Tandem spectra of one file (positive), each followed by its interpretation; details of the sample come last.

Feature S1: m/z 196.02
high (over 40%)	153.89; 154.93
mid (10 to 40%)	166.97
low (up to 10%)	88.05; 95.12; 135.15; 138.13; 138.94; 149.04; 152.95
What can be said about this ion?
Reads as inorganic or metal-containing ion. This scan alone may not settle the call. Confidence 0.78. Retention time: 1452 s.

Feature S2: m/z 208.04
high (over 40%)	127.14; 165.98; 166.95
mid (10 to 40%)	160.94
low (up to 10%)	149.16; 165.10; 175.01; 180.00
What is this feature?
Reads as inorganic or metal-containing ion. This scan alone may not settle the call. Confidence 0.78. Retention time: 1441 s.

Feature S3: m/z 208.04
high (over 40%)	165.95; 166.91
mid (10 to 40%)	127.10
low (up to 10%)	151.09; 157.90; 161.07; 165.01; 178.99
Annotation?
Reads as inorganic or metal-containing ion. This scan alone may not settle the call. Confidence 0.78. Retention time: 1443 s.

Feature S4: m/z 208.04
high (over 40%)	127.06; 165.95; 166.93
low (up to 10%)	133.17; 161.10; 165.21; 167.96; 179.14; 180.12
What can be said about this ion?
Reads as inorganic or metal-containing ion. This scan alone may not settle the call. Confidence 0.78. Retention time: 1463 s.

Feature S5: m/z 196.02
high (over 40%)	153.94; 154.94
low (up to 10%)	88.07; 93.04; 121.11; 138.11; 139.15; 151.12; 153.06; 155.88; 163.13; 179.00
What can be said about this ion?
Reads as inorganic or metal-containing ion. This scan alone may not settle the call. Confidence 0.78. Retention time: 1446 s.

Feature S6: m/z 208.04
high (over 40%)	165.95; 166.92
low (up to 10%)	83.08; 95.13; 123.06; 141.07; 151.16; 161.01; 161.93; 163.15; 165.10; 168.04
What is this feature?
Reads as inorganic or metal-containing ion. This scan alone may not settle the call. Confidence 0.78. Retention time: 1460 s.

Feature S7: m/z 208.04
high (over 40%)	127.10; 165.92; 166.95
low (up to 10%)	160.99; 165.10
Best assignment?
Reads as inorganic or metal-containing ion. This scan alone may not settle the call. Confidence 0.78. Retention time: 1459 s.

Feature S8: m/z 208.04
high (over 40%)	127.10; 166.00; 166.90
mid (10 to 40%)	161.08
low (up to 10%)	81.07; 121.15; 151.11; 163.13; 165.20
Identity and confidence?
Reads as inorganic or metal-containing ion. This scan alone may not settle the call. Confidence 0.78. Retention time: 1458 s.

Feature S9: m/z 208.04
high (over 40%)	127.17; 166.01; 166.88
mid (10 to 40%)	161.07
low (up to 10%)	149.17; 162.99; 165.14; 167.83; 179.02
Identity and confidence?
Reads as inorganic or metal-containing ion. Confidence 0.80. Retention time: 1451 s.

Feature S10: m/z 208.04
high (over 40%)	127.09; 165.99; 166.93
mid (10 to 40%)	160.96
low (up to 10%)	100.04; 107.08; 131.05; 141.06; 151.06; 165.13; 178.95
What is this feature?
Reads as inorganic or metal-containing ion. This scan alone may not settle the call. Confidence 0.67. Retention time: 1454 s.

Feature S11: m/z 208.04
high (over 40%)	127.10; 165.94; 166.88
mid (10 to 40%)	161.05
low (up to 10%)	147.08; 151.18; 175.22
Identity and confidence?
Reads as inorganic or metal-containing ion. Confidence 0.80. Retention time: 1443 s.

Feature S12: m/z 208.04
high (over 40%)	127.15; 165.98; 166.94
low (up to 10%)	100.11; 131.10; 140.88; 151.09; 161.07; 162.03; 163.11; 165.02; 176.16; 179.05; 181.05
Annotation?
Reads as inorganic or metal-containing ion. Confidence 0.80. Retention time: 1464 s.

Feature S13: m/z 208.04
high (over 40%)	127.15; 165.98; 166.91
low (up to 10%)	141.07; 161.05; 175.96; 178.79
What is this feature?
Reads as inorganic or metal-containing ion. This scan alone may not settle the call. Confidence 0.78. Retention time: 1473 s.

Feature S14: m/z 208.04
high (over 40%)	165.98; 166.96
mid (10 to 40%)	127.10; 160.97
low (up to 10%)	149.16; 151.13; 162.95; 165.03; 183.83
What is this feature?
Reads as inorganic or metal-containing ion. Confidence 0.65. Retention time: 1446 s.

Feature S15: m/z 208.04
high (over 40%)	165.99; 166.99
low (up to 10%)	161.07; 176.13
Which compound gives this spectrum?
Reads as inorganic or metal-containing ion. This scan alone may not settle the call. Confidence 0.78. Retention time: 1474 s.

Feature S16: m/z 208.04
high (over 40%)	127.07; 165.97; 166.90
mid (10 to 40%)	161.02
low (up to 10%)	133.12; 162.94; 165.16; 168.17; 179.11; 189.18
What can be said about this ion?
Reads as inorganic or metal-containing ion. This scan alone may not settle the call. Confidence 0.78. Retention time: 1445 s.

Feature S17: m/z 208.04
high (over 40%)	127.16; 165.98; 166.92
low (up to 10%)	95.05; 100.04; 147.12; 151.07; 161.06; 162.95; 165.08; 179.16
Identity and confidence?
Reads as inorganic or metal-containing ion. This scan alone may not settle the call. Confidence 0.78. Retention time: 1457 s.

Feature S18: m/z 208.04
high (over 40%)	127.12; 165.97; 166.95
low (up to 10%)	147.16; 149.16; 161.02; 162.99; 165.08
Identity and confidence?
Reads as inorganic or metal-containing ion. Confidence 0.80. Retention time: 1448 s.

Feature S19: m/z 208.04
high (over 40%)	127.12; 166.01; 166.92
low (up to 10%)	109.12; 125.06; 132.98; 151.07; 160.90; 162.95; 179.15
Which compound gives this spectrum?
Reads as inorganic or metal-containing ion. This scan alone may not settle the call. Confidence 0.78. Retention time: 1456 s.

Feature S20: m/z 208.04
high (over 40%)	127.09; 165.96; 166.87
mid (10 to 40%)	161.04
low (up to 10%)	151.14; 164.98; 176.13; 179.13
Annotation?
Reads as inorganic or metal-containing ion. This scan alone may not settle the call. Confidence 0.75. Retention time: 1440 s.

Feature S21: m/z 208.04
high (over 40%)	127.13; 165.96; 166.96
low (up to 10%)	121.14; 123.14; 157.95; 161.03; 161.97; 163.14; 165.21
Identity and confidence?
Reads as inorganic or metal-containing ion. This scan alone may not settle the call. Confidence 0.68. Retention time: 1462 s.

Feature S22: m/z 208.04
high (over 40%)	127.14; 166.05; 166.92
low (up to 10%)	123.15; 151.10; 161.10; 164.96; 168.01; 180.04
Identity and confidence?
Reads as inorganic or metal-containing ion. This scan alone may not settle the call. Confidence 0.76. Retention time: 1453 s.

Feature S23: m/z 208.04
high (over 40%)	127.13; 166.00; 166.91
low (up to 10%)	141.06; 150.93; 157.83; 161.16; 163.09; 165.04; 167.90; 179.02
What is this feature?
Reads as inorganic or metal-containing ion. This scan alone may not settle the call. Confidence 0.78. Retention time: 1450 s.

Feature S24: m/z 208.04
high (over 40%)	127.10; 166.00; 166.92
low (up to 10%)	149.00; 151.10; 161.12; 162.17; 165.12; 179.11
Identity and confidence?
Reads as inorganic or metal-containing ion. This scan alone may not settle the call. Confidence 0.77. Retention time: 1447 s.

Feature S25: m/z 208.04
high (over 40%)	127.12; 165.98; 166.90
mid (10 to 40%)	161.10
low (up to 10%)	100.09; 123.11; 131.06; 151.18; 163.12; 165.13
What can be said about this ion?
Reads as inorganic or metal-containing ion. Confidence 0.80. Retention time: 1452 s.

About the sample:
Source: Thalassiosira pseudonana
Instrument: Thermo Scientific LTQ FT Ultra
Extract: 90:10 water:acetonitrile
Method: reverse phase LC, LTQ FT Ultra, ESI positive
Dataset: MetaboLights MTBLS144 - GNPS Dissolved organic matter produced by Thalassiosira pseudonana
